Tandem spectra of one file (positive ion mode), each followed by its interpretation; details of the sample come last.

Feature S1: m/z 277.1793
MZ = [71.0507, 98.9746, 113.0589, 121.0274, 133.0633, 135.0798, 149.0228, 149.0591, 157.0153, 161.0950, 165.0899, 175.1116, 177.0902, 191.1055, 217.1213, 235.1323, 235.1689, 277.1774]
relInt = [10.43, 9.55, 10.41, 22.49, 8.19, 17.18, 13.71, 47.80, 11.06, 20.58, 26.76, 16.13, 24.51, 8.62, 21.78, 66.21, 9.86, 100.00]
annotation = ["", "", "C6H9O2+ (C11H16O lost)", "C7H5O2+ (C10H20O lost)", "C9H9O+ (C8H16O2 lost)", "C9H11O+ (C8H14O2 lost)", "C8H5O3+ (C9H20 lost)", "C9H9O2+ (C8H16O lost)", "", "C11H13O+ (C6H12O2 lost)", "C10H13O2+ (C7H12O lost)", "C12H15O+ (C5H10O2 lost)", "C11H13O2+ (C6H12O lost)", "C12H15O2+ (C5H10O lost)", "C14H17O2+ (C3H8O lost)", "C14H19O3+ (C3H6 lost)", "C15H23O2+ (C2H2O lost)", "C17H25O3+ (precursor)"]
Result: Composition C17H25O3+; not identified further. This scan alone may not settle the call. It comes off at 0.7 min.

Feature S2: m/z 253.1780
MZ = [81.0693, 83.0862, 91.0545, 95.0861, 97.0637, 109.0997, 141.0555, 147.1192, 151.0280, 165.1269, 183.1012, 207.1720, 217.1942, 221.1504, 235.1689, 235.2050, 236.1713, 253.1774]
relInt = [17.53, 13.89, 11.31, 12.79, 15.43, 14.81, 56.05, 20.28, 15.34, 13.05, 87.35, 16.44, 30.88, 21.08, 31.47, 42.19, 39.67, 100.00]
annotation = ["C6H9+ (C9H16O3 lost)", "C6H11+ (C9H14O3 lost)", "C7H7+ (C8H18O3 lost)", "C7H11+ (C8H14O3 lost)", "C6H9O+ (C9H16O2 lost)", "C8H13+ (C7H12O3 lost)", "C7H9O3+ (C8H16 lost)", "", "", "C11H17O+ (C4H8O2 lost)", "C10H15O3+ (C5H10 lost)", "", "", "", "C15H23O2+ (H2O lost)", "", "", "C15H25O3+ (precursor)"]
Result: Tentative composition C15H25O3+. It comes off at 0.8 min.

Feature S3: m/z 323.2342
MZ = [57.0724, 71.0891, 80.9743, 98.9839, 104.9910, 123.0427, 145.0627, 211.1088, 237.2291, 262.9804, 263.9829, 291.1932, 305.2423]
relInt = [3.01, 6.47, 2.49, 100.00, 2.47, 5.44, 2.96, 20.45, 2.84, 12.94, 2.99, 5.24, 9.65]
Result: Formula candidates: C16H36O4P+, score 0.36. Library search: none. It comes off at 0.9 min.

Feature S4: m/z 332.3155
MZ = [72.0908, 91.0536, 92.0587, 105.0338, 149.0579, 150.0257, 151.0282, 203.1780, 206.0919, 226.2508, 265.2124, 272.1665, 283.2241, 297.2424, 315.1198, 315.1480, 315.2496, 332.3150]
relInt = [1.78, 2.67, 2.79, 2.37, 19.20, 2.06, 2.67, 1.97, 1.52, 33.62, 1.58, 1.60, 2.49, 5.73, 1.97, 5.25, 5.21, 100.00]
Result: Tentative composition C19H42NO3+. It comes off at 1.0 min.

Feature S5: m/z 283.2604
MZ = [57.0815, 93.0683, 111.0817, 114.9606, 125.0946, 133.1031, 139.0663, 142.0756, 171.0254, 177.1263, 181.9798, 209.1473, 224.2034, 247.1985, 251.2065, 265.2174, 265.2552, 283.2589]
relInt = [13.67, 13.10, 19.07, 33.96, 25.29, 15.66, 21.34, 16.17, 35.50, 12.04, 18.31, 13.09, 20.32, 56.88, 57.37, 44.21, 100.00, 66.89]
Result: No confident formula. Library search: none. It comes off at 1.1 min.

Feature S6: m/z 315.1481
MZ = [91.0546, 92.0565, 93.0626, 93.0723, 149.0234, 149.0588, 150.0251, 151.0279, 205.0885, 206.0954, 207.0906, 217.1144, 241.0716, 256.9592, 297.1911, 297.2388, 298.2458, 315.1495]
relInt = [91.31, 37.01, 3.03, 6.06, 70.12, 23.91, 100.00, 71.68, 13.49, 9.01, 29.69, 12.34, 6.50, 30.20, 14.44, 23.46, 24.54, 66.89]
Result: Low-mass fragments fit 91.0546 C7H7+. Possible markers: 91.0546 (benzyl or tropylium). Formula candidates: C13H23N4O3S+, score 0.11. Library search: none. It comes off at 1.1 min.

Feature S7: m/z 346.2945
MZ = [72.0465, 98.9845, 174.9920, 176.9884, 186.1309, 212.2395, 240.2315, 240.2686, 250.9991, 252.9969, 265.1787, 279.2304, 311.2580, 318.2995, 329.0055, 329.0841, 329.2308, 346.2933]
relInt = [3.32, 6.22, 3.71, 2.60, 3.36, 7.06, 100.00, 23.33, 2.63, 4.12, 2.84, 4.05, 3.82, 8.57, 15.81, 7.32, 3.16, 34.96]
annotation = ["", "", "", "", "", "", "C15H30NO+ (C4H10O3 lost)", "C16H34N+ (C3H6O4 lost)", "", "", "", "C18H31O2+ (CH9NO2 lost)", "", "C18H40NO3+ (CO lost)", "", "", "", "C19H40NO4+ (precursor)"]
Result: Tentative composition C19H40NO4+. It comes off at 1.2 min.

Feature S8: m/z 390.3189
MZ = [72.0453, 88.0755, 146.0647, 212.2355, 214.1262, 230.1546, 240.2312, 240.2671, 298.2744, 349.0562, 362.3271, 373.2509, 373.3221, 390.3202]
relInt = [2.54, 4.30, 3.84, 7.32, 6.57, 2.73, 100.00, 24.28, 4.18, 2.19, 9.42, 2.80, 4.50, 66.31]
annotation = ["", "C4H10NO+", "", "C14H30N+ (C7H14O5 lost)", "", "", "C15H30NO+ (C6H14O4 lost)", "C16H34N+ (C5H10O5 lost)", "C18H36NO2+ (C3H8O3 lost)", "", "C20H44NO4+ (CO lost)", "", "", "C21H44NO5+ (precursor)"]
Result: Ion C21H44NO5+, likely [M+H]+ of C21H43NO5; structure open. It comes off at 1.2 min.
Ranked candidates for C21H43NO5 [M+H]+: CCCCCCCCCCCCN(C=O)CCOCCOCCOCCO (in silico) 0.23; none of these 0.77

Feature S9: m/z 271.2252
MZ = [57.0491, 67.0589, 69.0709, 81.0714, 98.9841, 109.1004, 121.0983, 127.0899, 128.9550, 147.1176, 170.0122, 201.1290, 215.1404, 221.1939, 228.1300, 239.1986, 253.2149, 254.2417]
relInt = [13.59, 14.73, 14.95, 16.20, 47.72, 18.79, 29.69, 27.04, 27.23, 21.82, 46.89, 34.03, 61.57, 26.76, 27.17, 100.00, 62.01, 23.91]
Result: Mass differences fit H2O to 253.2149, CH4O to 239.1986. Low-mass fragments fit 69.0709 C5H9+. No confident formula. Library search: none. It comes off at 1.4 min.

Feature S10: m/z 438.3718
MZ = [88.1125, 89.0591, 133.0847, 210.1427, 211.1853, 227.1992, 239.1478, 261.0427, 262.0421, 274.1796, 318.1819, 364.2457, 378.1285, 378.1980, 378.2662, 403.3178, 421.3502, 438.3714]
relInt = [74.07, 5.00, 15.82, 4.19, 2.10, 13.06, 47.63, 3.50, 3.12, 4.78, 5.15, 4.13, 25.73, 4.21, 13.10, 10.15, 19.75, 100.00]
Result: Low-mass fragments fit 89.0591 C4H9O2+, 88.1125 C5H14N+. No confident formula. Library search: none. It comes off at 1.5 min.

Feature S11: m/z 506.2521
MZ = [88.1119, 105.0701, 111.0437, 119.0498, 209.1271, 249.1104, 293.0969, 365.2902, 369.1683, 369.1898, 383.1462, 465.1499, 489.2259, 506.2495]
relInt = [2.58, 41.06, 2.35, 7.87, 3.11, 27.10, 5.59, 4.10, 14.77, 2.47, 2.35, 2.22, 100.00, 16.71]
annotation = ["", "C8H9+", "", "C8H7O+", "", "C14H17O4+", "", "", "C22H25O5+ (C8H11NO lost)", "", "", "", "C30H33O6+ (NH3 lost)", "C30H36NO6+ (precursor)"]
Result: Tentative composition C30H36NO6+. It comes off at 1.5 min.

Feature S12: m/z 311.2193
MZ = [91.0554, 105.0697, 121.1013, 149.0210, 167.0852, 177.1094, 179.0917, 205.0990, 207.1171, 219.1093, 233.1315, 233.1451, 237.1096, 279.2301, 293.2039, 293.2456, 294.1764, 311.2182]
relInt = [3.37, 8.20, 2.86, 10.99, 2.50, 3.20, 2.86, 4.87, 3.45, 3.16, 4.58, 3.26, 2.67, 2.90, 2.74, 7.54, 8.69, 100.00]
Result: Low-mass fragments fit 121.1013 C9H13+, 105.0697 C8H9+. No confident formula. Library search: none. It comes off at 1.5 min.

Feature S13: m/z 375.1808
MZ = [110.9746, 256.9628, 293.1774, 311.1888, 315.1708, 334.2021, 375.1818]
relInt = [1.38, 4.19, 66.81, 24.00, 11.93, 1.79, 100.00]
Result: Formula candidates: C22H23N4O2+, score 0.27. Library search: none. It comes off at 1.6 min.

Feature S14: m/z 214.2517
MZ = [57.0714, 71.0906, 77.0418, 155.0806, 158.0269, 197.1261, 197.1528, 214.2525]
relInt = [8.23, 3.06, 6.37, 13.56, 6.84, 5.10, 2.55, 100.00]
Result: Tentative composition C14H32N+. This scan alone may not settle the call. It comes off at 1.7 min.

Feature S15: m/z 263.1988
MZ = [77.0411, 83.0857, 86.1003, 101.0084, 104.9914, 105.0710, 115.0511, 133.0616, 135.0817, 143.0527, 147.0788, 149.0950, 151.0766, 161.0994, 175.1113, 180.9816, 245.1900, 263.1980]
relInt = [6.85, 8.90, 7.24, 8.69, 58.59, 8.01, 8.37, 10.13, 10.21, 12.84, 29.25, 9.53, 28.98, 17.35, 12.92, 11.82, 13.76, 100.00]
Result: Low-mass fragments fit 83.0857 C6H11+. No confident formula. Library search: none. It comes off at 1.8 min.

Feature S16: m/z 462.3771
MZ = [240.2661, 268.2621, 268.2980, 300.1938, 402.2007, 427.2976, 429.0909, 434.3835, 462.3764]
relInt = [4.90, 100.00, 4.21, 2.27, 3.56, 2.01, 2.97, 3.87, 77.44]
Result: Formula candidates: C25H52NO6+, score 0.60. Under C25H52NO6+: fragment formulas: 268.2980 C18H38N+, 268.2621 C17H34NO+. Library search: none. It comes off at 1.8 min.

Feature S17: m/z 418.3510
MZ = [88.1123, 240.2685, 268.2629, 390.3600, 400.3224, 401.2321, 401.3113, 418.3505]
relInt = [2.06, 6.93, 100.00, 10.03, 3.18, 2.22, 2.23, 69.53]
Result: Formula candidates: C23H48NO5+, score 0.75. Under C23H48NO5+: main product ions: 390.3600 C22H48NO4+, 268.2629 C17H34NO+, 240.2685 C16H34N+. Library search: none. It comes off at 1.9 min.

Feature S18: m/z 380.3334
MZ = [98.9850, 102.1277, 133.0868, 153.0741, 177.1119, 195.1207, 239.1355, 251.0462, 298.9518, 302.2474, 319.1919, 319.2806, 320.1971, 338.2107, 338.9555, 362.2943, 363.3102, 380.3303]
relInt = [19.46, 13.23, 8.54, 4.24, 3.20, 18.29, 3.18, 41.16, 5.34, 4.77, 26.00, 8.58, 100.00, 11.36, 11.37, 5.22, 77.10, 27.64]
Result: Tentative composition C20H46NO5+. This scan alone may not settle the call. Much of the strong signal is not assigned to this ion. It comes off at 1.9 min.

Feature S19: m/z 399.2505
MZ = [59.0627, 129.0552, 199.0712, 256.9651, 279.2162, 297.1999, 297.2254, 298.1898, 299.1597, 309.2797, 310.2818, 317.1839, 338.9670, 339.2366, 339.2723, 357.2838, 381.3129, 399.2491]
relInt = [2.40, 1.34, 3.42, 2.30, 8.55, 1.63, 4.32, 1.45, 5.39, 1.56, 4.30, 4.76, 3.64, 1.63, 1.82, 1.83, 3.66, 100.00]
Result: Tentative composition C18H40O7P+. It comes off at 2.2 min.

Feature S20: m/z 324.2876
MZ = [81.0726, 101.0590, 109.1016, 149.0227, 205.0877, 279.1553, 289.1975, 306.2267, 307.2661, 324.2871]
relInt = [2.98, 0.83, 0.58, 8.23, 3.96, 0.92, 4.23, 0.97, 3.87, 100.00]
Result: Tentative composition C20H38NO2+. This scan alone may not settle the call. It comes off at 2.2 min.

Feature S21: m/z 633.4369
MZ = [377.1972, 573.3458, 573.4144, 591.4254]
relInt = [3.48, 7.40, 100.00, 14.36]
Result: Mass differences fit C2H2O to 591.4254, C2H4O2 to 573.4144. Formula candidates: C37H61O8+, score 0.35. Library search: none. It comes off at 2.3 min.

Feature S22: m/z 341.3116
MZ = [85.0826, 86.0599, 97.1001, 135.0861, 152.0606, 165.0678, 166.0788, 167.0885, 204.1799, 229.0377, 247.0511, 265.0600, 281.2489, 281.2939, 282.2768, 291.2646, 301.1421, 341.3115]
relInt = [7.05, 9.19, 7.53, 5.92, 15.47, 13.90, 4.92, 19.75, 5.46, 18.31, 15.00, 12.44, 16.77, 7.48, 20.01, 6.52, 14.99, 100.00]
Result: Low-mass fragments fit 97.1001 C7H13+, 86.0599 C4H8NO+. No confident formula. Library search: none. It comes off at 2.3 min.

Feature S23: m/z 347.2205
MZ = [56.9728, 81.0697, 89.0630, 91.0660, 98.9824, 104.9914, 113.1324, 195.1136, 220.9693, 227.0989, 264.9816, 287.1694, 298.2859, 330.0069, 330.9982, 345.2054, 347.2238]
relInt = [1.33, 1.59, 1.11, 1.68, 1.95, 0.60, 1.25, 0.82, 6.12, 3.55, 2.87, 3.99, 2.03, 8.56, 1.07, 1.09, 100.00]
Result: Low-mass fragments fit 113.1324 C8H17+, 81.0697 C6H9+. No confident formula. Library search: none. It comes off at 2.9 min.

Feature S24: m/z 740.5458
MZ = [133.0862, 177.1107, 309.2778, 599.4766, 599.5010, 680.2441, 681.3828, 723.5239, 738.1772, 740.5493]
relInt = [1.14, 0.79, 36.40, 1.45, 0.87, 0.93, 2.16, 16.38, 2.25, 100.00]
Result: Formula candidates: C45H74NO7+, score 0.27. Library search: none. It comes off at 2.9 min.

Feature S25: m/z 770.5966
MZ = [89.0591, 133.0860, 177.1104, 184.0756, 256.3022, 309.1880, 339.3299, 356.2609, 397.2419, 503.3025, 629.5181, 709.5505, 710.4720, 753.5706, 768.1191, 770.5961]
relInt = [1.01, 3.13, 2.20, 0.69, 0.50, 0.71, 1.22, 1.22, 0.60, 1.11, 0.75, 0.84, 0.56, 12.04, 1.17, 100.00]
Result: Mass differences fit NH3 to 753.5706. Low-mass fragments fit 89.0591 C4H9O2+. No confident formula. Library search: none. It comes off at 3.4 min.

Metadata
Sample origin: Homo sapiens
Treatment: oleic acid
Method: QTOF positive mode
Genotype: empty vector
Strain: Huh7 Lok cell line
Medium: delipidated serum DMEM
Dose: 200 uM
Time: 24 h
Material: cells
Title: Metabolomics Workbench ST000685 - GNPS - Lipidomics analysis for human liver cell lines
Tags: Metabolomics Workbench, ST000685, MS analysis
